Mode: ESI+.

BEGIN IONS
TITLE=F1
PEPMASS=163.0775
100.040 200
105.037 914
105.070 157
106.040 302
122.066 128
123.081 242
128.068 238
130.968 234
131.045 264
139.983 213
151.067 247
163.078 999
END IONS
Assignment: Composition C10H11O2+; not identified further. A better scan would help confirm this. Eluted at 2.5 min.

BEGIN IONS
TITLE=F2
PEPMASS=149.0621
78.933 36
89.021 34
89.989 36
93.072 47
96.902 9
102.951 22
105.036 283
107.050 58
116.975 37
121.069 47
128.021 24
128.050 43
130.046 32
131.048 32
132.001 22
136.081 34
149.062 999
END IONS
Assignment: Ion formula probably C9H9O2+. Estimated probability 0.53. Eluted at 2.5 min.
Fragment ions: 93.072 C7H9+ loss of C2O2 | 105.036 C7H5O+ loss of C2H4O | 107.050 C7H7O+ loss of C2H2O | 149.062 C9H9O2+ precursor

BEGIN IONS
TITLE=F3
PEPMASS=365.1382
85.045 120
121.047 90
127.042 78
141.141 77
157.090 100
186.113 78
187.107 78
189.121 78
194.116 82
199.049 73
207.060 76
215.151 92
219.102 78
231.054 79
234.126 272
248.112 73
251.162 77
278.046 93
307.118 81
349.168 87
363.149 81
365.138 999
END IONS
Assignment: Ion formula probably C20H22NaO5+. This ion alone may not settle the call. Eluted at 2.6 min.

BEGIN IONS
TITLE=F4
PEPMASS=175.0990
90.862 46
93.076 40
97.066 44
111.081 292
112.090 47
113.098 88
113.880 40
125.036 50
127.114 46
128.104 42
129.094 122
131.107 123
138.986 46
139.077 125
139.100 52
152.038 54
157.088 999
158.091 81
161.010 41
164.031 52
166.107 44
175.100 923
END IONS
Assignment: Ion C8H15O4+, likely [M+H]+ of C8H14O4; structure open. Estimated probability 0.82. Eluted at 2.6 min.
Fragment ions: 97.066 C6H9O+ loss of C2H6O3 | 111.081 C7H11O+ loss of CH2O2 + H2O | 113.098 C7H13O+ loss of CH2O3 | 129.094 C7H13O2+ loss of CH2O2 | 131.107 C7H15O2+ loss of CO2 | 139.077 C8H11O2+ loss of 2 H2O | 157.088 C8H13O3+ loss of H2O | 175.100 C8H15O4+ precursor

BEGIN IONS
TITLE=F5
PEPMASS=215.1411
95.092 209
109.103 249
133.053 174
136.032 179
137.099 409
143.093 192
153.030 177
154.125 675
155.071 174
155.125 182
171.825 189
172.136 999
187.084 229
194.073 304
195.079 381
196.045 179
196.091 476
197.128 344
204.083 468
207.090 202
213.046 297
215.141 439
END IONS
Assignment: Ion formula probably C10H19N2O3+. A better scan would help confirm this. Much of the strong signal is not assigned to this ion. Eluted at 2.6 min.

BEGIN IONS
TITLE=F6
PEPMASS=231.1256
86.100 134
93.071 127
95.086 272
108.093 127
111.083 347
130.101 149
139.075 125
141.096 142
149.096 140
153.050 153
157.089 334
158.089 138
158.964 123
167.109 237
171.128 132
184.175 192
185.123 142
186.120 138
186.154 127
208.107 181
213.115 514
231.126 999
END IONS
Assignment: Ion formula probably C11H19O5+. A better scan would help confirm this. Much of the strong signal is not assigned to this ion. Eluted at 2.6 min.

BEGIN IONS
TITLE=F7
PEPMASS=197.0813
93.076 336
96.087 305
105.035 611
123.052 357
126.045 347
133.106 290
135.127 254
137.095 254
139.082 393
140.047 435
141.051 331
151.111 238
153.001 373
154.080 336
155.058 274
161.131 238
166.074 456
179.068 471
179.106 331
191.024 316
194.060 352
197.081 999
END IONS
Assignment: Ion formula probably C10H13O4+. A better scan would help confirm this. Much of the strong signal is not assigned to this ion. Eluted at 2.6 min.

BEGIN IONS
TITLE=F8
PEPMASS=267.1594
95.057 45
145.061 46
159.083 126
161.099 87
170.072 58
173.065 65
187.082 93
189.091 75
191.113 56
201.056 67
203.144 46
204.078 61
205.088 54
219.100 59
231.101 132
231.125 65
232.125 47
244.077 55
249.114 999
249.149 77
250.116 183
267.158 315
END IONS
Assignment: Ion formula probably C15H23O4+. A better scan would help confirm this. Much of the strong signal is not assigned to this ion. Eluted at 2.6 min.

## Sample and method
Source: Homo sapiens
Mass spectrometer: maXis
Preparation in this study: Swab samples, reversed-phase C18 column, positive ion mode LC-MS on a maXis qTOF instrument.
Sample metadata: method: C18 column, positive mode, maXis; material: skin swab, head
Data set: Surferbiome Morocco
Accession: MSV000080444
